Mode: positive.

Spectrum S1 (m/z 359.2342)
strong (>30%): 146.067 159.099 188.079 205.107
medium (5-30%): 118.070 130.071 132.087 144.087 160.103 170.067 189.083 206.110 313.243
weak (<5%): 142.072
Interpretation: Composition C21H31N2O3+; not identified further. A better scan would help confirm this. Some main peaks are unassigned, so the spectrum may be mixed. Retention 663 s.

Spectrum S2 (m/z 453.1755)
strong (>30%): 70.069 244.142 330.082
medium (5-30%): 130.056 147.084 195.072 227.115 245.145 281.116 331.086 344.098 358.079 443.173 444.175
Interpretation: Ion formula probably C20H30NaO10+. A better scan would help confirm this. Some main peaks are unassigned, so the spectrum may be mixed. Retention 588 s.

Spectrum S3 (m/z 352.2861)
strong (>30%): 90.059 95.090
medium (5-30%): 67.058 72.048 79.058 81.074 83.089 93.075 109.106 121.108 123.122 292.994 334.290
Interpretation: Composition C21H38NO3+; not identified further. A better scan would help confirm this. Some main peaks are unassigned, so the spectrum may be mixed. Retention 633 s.

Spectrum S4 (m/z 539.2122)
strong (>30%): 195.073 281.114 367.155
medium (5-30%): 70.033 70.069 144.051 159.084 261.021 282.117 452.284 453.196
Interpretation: Composition C24H36NaO12+; not identified further. A better scan would help confirm this. Retention 616 s.

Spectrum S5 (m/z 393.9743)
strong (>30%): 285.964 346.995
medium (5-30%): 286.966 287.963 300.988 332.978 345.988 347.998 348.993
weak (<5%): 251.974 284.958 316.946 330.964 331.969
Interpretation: Likely inorganic or metal-containing ion. Retention 556 s.

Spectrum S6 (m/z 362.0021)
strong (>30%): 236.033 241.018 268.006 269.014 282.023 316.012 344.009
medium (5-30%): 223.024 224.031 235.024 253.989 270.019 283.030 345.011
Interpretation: Ion formula probably C17H10NNaO3PS+. Retention 563 s.

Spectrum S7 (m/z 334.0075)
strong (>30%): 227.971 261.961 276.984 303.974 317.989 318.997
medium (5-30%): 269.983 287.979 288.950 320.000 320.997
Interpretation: Likely inorganic or metal-containing ion. Retention 665 s.

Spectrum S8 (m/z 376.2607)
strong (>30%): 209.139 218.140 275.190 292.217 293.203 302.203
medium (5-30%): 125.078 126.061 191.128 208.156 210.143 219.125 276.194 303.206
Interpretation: Composition C21H34N3O3+; not identified further. A better scan would help confirm this. Retention 563 s.

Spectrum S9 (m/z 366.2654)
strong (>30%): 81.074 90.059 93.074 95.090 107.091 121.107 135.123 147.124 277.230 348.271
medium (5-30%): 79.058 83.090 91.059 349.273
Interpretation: Ion formula probably C21H36NO4+. A better scan would help confirm this. Some main peaks are unassigned, so the spectrum may be mixed. Retention 617 s.

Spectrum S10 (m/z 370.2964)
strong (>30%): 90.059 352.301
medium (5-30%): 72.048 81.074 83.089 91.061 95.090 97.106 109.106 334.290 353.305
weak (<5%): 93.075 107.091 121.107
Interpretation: Ion formula probably C21H40NO4+. This ion alone may not settle the call. Some main peaks are unassigned, so the spectrum may be mixed. Retention 631 s.

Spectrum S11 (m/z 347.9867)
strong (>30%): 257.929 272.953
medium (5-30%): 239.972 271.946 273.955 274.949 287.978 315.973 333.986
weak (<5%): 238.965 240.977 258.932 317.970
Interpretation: Likely inorganic or metal-containing ion. Retention 671 s.

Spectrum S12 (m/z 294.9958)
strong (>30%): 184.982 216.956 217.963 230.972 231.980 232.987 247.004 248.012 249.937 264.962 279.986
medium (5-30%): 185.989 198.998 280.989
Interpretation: Likely inorganic or metal-containing ion. Retention 588 s.

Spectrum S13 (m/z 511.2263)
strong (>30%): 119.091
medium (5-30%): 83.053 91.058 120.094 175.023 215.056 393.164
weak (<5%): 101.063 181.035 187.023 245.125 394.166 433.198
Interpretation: Ion formula probably C29H36O6P+. A better scan would help confirm this. Retention 693 s.

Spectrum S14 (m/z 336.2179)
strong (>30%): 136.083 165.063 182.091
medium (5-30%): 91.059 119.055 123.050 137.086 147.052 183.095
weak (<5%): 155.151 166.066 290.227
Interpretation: Composition C19H30NO4+; not identified further. A better scan would help confirm this. Some main peaks are unassigned, so the spectrum may be mixed. Retention 578 s.

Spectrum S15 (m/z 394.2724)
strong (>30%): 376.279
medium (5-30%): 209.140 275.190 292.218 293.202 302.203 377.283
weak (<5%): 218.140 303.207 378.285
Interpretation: Ion formula probably C21H36N3O4+. A better scan would help confirm this. Some main peaks are unassigned, so the spectrum may be mixed. Retention 570 s.

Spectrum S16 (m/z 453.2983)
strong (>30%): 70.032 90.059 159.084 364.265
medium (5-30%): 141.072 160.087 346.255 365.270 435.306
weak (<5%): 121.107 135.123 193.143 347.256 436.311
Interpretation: Ion formula probably C24H41N2O6+. A better scan would help confirm this. Some main peaks are unassigned, so the spectrum may be mixed. Retention 670 s.

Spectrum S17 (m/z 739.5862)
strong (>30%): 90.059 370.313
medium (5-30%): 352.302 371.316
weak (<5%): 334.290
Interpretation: Ion formula probably C42H79N2O8+. This ion alone may not settle the call. Retention 632 s.

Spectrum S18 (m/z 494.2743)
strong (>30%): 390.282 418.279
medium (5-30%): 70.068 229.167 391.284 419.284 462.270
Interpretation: Ion formula probably C24H41NNaO8+. A better scan would help confirm this. Retention 559 s.

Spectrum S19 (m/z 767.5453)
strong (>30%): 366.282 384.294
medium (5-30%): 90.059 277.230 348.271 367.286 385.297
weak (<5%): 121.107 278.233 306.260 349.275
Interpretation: Ion formula probably C42H75N2O10+. A better scan would help confirm this. Retention 618 s.

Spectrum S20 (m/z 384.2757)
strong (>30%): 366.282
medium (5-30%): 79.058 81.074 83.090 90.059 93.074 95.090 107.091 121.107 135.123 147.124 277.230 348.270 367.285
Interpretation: Composition C21H38NO5+; not identified further. A better scan would help confirm this. Some main peaks are unassigned, so the spectrum may be mixed. Retention 615 s.

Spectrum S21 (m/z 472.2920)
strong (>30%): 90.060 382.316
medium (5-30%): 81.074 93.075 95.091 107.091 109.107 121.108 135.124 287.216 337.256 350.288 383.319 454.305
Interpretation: Composition C24H42NO8+; not identified further. A better scan would help confirm this. Some main peaks are unassigned, so the spectrum may be mixed. Retention 560 s.

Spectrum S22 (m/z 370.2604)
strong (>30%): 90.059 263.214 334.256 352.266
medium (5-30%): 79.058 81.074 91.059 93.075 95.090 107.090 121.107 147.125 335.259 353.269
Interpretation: Composition C20H36NO5+; not identified further. A better scan would help confirm this. Some main peaks are unassigned, so the spectrum may be mixed. Retention 583 s.

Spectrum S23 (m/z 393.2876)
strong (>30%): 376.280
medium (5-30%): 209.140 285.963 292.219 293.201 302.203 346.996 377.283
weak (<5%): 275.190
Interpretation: Composition C21H37N4O3+; not identified further. A better scan would help confirm this. Retention 562 s.

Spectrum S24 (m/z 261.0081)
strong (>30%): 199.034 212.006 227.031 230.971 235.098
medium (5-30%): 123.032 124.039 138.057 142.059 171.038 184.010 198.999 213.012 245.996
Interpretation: Composition C10H13O2S3+; not identified further. A better scan would help confirm this. Some main peaks are unassigned, so the spectrum may be mixed. Retention 640 s.

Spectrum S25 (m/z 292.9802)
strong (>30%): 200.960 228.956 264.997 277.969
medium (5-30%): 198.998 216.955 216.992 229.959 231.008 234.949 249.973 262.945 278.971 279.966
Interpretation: Likely inorganic or metal-containing ion. Retention 635 s.

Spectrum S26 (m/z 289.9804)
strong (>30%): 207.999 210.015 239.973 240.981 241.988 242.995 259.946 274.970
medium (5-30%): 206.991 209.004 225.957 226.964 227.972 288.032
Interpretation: Likely calcium adduct ion: CaC11H8NO4S+. Retention 594 s.

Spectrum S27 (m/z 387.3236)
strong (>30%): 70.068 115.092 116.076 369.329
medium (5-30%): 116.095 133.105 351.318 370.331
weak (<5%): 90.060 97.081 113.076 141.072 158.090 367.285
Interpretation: Ion formula probably C21H43N2O4+. Some main peaks are unassigned, so the spectrum may be mixed. Retention 612 s.

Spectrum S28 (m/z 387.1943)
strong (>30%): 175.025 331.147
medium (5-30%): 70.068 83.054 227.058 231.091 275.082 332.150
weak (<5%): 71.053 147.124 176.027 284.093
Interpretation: Candidate ion formulas, none certain: C19H32O6P+ (score 0.36, explains 44%). Retention 597 s.

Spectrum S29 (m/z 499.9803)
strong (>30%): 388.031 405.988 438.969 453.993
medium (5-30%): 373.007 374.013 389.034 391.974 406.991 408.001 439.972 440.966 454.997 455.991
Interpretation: Likely inorganic or metal-containing ion. A better scan would help confirm this. Retention 695 s.

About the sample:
Organism: Burkholderia
Mass spectrometer: impact
Extract: solid-phase extraction
Genotype: wild type
Strain: Burkholderia cenocepacia J2315
Medium: LB
Dataset: Burkholderia trimethoprim LB
Keywords: Burkholderia, Trimethoprim
